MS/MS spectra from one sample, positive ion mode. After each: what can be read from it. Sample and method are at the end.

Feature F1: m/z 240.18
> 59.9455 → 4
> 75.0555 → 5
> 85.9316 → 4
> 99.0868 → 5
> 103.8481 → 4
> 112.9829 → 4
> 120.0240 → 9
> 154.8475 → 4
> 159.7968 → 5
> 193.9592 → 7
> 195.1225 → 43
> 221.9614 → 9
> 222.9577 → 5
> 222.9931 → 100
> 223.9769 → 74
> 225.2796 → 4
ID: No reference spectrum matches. No confident formula. Fragments with one fitting formula: 75.0555 C2H7N2O+. RT = 50 s

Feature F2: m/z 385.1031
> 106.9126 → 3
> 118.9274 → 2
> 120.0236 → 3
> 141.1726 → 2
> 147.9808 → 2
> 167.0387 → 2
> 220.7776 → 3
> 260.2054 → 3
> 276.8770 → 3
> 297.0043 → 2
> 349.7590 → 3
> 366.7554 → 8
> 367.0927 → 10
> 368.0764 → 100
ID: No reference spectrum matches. No confident formula. RT = 60 s

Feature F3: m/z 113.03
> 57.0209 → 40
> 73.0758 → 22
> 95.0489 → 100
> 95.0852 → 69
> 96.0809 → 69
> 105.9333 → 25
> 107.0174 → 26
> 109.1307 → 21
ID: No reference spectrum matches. No confident formula. RT = 175 s

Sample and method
Source given for the study: environmental samples
MS platform: LTQ Orbitrap Velos Pro
Preparation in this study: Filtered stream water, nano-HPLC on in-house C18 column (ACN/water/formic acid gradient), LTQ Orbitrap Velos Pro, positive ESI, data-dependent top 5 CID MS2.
Study design: Stream water from hydraulic-fracturing-impacted and unimpacted streams was amended with the biocide DBNPA and incubated in microcosms. The study looks for DBNPA degradation products and brominated by-products over time in biotic and abiotic microcosms.
Run details: setting: Laurel stream; time: day 0; material: stream water; treatment: DBNPA biocide; microcosm type: biotic; health: hydraulic fracturing impacted
Data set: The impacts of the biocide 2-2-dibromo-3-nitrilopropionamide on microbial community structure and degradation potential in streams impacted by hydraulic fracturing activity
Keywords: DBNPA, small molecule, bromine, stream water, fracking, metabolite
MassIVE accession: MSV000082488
